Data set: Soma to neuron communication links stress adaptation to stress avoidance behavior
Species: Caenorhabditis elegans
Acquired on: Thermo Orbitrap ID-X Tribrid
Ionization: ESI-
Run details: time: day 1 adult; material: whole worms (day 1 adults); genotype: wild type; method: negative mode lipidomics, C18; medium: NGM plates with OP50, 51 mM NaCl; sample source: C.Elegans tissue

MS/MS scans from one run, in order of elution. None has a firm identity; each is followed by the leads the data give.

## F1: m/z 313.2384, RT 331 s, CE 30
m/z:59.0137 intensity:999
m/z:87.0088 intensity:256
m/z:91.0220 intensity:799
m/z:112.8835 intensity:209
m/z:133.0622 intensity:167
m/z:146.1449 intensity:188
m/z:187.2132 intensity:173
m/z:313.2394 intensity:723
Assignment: Composition C18H33O4-; not identified further. This scan alone may not settle the call. The spectrum may be mixed.

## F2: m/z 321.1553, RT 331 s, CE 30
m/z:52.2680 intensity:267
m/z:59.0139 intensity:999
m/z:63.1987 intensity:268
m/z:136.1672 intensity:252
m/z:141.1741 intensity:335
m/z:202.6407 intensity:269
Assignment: Tentative composition C14H25O8-. Some main peaks are unassigned, so the spectrum may be mixed.

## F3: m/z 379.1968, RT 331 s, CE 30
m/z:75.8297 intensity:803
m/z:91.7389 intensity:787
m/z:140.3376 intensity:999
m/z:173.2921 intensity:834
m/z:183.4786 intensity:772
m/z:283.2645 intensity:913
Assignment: Tentative composition C17H31O9-. This scan alone may not settle the call. Some main peaks are unassigned, so the spectrum may be mixed.

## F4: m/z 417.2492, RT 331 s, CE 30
m/z:52.0854 intensity:51
m/z:59.0138 intensity:999 label:C2H3O2-
m/z:78.4109 intensity:50
m/z:87.0085 intensity:57 label:C3H3O3-
m/z:143.0725 intensity:50
m/z:190.5970 intensity:47
m/z:198.6063 intensity:47
Assignment: Composition C21H37O8-; not identified further. Confidence 0.99. The spectrum may be mixed.

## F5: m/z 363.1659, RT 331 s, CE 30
m/z:59.0139 intensity:999 label:C2H3O2-
m/z:172.6557 intensity:223
m/z:203.2838 intensity:232
m/z:281.2492 intensity:311
Assignment: Composition C16H27O9-; not identified further. This scan alone may not settle the call. Confidence 0.95. The spectrum may be mixed.

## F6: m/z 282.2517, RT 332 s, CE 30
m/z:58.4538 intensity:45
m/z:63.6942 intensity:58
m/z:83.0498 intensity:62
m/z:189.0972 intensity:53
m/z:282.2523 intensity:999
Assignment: Tentative composition C18H33O2-. The selected precursor is its M+1 isotope peak.

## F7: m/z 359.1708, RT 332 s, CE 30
m/z:59.0138 intensity:999 label:C2H3O2-
m/z:101.9879 intensity:169
m/z:136.5792 intensity:155
m/z:213.3279 intensity:120
Assignment: Composition C17H27O8-; not identified further. This scan alone may not settle the call. Confidence 0.97. The spectrum may be mixed.

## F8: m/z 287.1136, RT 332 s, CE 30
m/z:59.0139 intensity:999 label:C2H3O2-
m/z:77.0103 intensity:50
m/z:87.0087 intensity:68 label:C3H3O3-
m/z:97.0663 intensity:78 label:C6H9O-
m/z:99.0454 intensity:56 label:C5H7O2-
m/z:113.0614 intensity:53 label:C6H9O2-
m/z:126.1569 intensity:55
m/z:203.9731 intensity:73
m/z:227.9735 intensity:137
m/z:287.1125 intensity:53 label:precursor
Assignment: Tentative composition C13H19O7-. Confidence 0.56. The spectrum may be mixed.

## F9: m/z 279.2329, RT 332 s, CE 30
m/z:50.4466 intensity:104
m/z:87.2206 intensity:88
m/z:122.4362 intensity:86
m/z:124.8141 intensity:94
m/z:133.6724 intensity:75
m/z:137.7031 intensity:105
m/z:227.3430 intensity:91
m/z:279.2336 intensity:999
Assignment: Tentative composition C18H31O2-. This scan alone may not settle the call.

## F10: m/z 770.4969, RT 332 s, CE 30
m/z:140.0124 intensity:171 label:C2H7NO4P-
m/z:209.1185 intensity:557 label:C12H17O3-
m/z:269.2498 intensity:145
m/z:281.2487 intensity:999 label:C18H33O2-
m/z:287.2044 intensity:147
m/z:291.1966 intensity:876 label:C18H27O3-
m/z:293.2146 intensity:165 label:C21H27N-•
m/z:309.2071 intensity:417 label:C18H29O4-
m/z:478.2939 intensity:130 label:C23H45NO7P-
m/z:770.5042 intensity:367 label:precursor
Assignment: Tentative composition C41H73NO10P-. Confidence 0.54.

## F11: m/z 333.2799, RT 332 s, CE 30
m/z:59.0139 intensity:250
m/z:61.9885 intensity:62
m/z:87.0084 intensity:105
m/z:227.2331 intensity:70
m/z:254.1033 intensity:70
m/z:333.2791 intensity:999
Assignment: No formula scored well. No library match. The spectrum may be mixed.

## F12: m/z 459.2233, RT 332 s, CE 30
m/z:57.0348 intensity:252 label:C3H5O-
m/z:59.0139 intensity:999 label:C2H3O2-
m/z:77.9219 intensity:216
m/z:87.0091 intensity:247 label:C3H3O3-
m/z:113.0606 intensity:293 label:C6H9O2-
m/z:186.0355 intensity:210
m/z:283.2655 intensity:386
m/z:295.2636 intensity:403
m/z:318.3878 intensity:247
Assignment: Tentative composition C22H35O10-. This scan alone may not settle the call. Confidence 0.84. The spectrum may be mixed.

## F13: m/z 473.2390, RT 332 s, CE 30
m/z:59.0138 intensity:999 label:C2H3O2-
m/z:73.0298 intensity:261 label:C3H5O2-
m/z:87.0085 intensity:364 label:C3H3O3-
m/z:123.9143 intensity:231
m/z:191.1416 intensity:234
m/z:228.9699 intensity:202
m/z:344.0788 intensity:221
m/z:374.0292 intensity:202
Assignment: Tentative composition C23H37O10-. This scan alone may not settle the call. Confidence 0.83. The spectrum may be mixed.

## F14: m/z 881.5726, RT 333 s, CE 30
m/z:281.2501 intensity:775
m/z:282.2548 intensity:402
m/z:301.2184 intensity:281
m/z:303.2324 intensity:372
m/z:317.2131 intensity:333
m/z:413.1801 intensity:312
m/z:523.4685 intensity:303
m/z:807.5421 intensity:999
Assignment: Probably PC 38:6;O, C46H80NO9P, as [M+CH3COO]-. The selected precursor is its M+1 isotope peak. Confidence 0.83.

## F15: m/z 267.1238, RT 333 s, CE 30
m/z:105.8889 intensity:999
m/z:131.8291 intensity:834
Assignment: Tentative composition C14H19O5-. Another ion of the same compound would help confirm this. The spectrum may be mixed.

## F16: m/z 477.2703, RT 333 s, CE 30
m/z:59.0139 intensity:999 label:C2H3O2-
m/z:72.7065 intensity:239
m/z:97.0662 intensity:366 label:C6H9O-
m/z:160.6641 intensity:267
m/z:169.4449 intensity:223
m/z:186.4873 intensity:258
m/z:232.0151 intensity:231
Assignment: Tentative composition C23H41O10-. Another ion of the same compound would help confirm this. Confidence 0.87. The spectrum may be mixed.

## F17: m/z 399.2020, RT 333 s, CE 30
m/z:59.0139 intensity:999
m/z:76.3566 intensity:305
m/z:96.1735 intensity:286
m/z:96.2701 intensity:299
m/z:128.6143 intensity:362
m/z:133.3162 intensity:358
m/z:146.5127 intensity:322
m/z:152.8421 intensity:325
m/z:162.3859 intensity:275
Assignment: Tentative composition C20H31O8-. This scan alone may not settle the call. Some main peaks are unassigned, so the spectrum may be mixed. The spectrum may be mixed.

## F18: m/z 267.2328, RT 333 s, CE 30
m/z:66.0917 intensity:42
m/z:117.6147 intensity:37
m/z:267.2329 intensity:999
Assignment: Composition C17H31O2-; not identified further. This scan alone may not settle the call.

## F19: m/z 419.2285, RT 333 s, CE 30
m/z:54.2337 intensity:230
m/z:59.0139 intensity:999 label:C2H3O2-
m/z:78.5976 intensity:240
m/z:79.4673 intensity:209
m/z:87.0090 intensity:251 label:C3H3O3-
m/z:97.0662 intensity:429 label:C6H9O-
m/z:229.4465 intensity:241
Assignment: Tentative composition C20H35O9-. Confidence 0.62. The spectrum may be mixed.

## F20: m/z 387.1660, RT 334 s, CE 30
m/z:59.0139 intensity:999 label:C2H3O2-
m/z:72.9937 intensity:83 label:C2HO3-
m/z:141.0177 intensity:90
m/z:143.0715 intensity:169 label:C7H11O3-
m/z:301.0393 intensity:90
Assignment: Composition C18H27O9-; not identified further. This scan alone may not settle the call. Confidence 0.90. The spectrum may be mixed.

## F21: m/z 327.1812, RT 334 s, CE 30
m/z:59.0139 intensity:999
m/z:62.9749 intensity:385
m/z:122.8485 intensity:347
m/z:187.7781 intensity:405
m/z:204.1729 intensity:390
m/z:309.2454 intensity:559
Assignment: Composition C17H27O6-; not identified further. This scan alone may not settle the call. The spectrum may be mixed.

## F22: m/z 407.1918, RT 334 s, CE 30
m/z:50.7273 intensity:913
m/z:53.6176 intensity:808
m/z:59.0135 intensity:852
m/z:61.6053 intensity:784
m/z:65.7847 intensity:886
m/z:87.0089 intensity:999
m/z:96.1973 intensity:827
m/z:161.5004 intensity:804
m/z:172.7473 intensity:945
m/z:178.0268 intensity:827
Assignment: Tentative composition C18H31O10-. Some main peaks are unassigned, so the spectrum may be mixed.

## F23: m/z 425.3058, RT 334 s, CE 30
m/z:98.9973 intensity:83
m/z:201.9726 intensity:87
m/z:368.2357 intensity:999 label:C24H32O3-•
Assignment: Likely formula C28H42O3 ([M-H]-, ion C28H41O3-). This scan alone may not settle the call. Confidence 0.75. The spectrum may be mixed.
Ranked candidates for C28H42O3 [M-H]-: CC(C)(C)c1cc(O)cc(C(C)(C)C)c1Oc1c(C(C)(C)C)cc(O)cc1C(C)(C)C (8%); CC(C)(C)c1cc(Oc2cc(C(C)(C)C)c(O)c(C(C)(C)C)c2)cc(C(C)(C)C)c1O (6%); CC(C)(C)c1cc(Oc2cc(C(C)(C)C)c(O)cc2C(C)(C)C)c(C(C)(C)C)cc1O (3%); 3,5-dibutyl-4-(2,6-dibutyl-4-hydroxyphenoxy)phenol, CCCCc1cc(O)cc(CCCC)c1Oc1c(CCCC)cc(O)cc1CCCC (3%); something else (80%)

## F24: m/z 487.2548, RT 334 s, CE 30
m/z:59.0138 intensity:999 label:C2H3O2-
m/z:87.0086 intensity:519 label:C3H3O3-
m/z:99.7511 intensity:458
m/z:193.2916 intensity:468
m/z:275.7058 intensity:537
Assignment: Tentative composition C24H39O10-. This scan alone may not settle the call. Confidence 0.81. The spectrum may be mixed.

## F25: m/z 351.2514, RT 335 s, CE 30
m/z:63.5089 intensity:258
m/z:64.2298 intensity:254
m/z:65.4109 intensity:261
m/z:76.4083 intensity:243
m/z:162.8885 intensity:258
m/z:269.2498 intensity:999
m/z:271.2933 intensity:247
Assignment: Tentative composition C19H36NaO4-. Another ion of the same compound would help confirm this. Some main peaks are unassigned, so the spectrum may be mixed.

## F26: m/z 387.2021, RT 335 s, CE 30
m/z:59.0138 intensity:999 label:C2H3O2-
m/z:69.9529 intensity:115
m/z:87.0088 intensity:190 label:C3H3O3-
m/z:93.8786 intensity:110
m/z:113.0609 intensity:111 label:C6H9O2-
m/z:141.0172 intensity:116
m/z:148.1699 intensity:104
m/z:255.0271 intensity:112
m/z:387.2028 intensity:286 label:precursor
Assignment: Tentative composition C19H31O8-. Confidence 0.62. The spectrum may be mixed.

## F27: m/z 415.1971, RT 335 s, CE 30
m/z:59.0139 intensity:999 label:C2H3O2-
m/z:60.9219 intensity:155
m/z:87.0089 intensity:369 label:C3H3O3-
m/z:143.0719 intensity:295 label:C7H11O3-
m/z:402.2718 intensity:153
Assignment: Tentative composition C20H31O9-. Confidence 0.71. The spectrum may be mixed.

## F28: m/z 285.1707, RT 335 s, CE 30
m/z:59.0140 intensity:999 label:C2H3O2-
m/z:87.0086 intensity:436 label:C3H3O3-
m/z:91.1024 intensity:329
m/z:146.0305 intensity:300
m/z:233.7713 intensity:419
m/z:267.1989 intensity:355
m/z:285.1740 intensity:424 label:precursor
Assignment: Composition C15H25O5-; not identified further. This scan alone may not settle the call. Confidence 0.96. The spectrum may be mixed.

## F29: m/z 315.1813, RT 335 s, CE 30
m/z:59.0138 intensity:999 label:C2H3O2-
m/z:66.9192 intensity:151
m/z:87.0088 intensity:465 label:C3H3O3-
m/z:91.0224 intensity:210
m/z:297.2435 intensity:138
m/z:315.1835 intensity:282 label:precursor
Assignment: Tentative composition C16H27O6-. Confidence 0.85. The spectrum may be mixed.

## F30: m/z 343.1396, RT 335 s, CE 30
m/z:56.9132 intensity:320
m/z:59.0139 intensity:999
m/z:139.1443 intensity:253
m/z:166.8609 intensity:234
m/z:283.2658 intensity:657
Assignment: Tentative composition C16H23O8-. This scan alone may not settle the call. Some main peaks are unassigned, so the spectrum may be mixed. The spectrum may be mixed.
